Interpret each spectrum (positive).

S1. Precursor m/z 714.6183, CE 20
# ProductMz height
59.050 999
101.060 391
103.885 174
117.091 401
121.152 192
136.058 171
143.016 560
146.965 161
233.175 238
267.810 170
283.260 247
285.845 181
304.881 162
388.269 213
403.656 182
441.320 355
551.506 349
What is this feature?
Tentative composition C47H81NNaO2+. Another ion of the same compound would help confirm this. (p = 0.65). Retention time: 1148 s.
Peak formulas, by exact mass: 59.050 = C3H7O+ | 101.060 = C5H9O2+ | 117.091 = C6H13O2+ | 283.260 = C18H35O2+

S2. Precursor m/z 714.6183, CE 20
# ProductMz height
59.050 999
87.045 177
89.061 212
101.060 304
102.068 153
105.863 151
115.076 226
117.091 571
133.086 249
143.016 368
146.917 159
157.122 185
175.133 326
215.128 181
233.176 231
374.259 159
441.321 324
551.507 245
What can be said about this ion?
Tentative composition C47H81NNaO2+. Another ion of the same compound would help confirm this. (p = 0.55). Retention time: 1146 s.
Peak formulas, by exact mass: 59.050 = C3H7O+ | 87.045 = C4H7O2+ | 101.060 = C5H9O2+ | 115.076 = C6H11O2+ | 117.091 = C6H13O2+ | 157.122 = C9H17O2+

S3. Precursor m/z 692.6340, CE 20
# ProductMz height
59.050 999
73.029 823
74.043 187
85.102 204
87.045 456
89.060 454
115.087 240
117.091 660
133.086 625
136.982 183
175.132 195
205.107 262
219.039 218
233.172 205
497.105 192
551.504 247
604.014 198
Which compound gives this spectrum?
Tentative composition C47H82NO2+. (p = 0.56). Retention time: 1147 s.
Peak formulas, by exact mass: 59.050 = C3H7O+ | 73.029 = C3H5O2+ | 85.102 = C6H13+ | 87.045 = C4H7O2+ | 117.091 = C6H13O2+

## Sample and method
Sample origin: Homo sapiens
Mass spectrometer: Thermo Q Exactive Plus Orbitrap
Clinical group: lean
Material: adipose tissue
Sample metadata: depot location: Visceral
Data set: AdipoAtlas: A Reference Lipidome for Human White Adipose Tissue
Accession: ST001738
